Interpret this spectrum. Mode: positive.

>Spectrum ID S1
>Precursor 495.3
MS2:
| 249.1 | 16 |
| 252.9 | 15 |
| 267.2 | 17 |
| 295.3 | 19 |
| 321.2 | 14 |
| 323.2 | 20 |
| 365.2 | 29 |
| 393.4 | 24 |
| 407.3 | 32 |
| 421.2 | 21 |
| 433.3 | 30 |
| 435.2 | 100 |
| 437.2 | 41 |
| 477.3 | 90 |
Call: Best ion formula, uncertain: C26H48NaO7+. This spectrum alone may not be enough to confirm it. RT 19.3 min.

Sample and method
The study covers: Echinacea purpurea, Withania somnifera, Actaea racemosa
MS platform: LTQ XL
This injection: material: commercial supplement
Dataset: Analysis of botanicals and botanical supplements by LC-MS/MS-based molecular networking: approaches for annotating plant metabolites and authentication
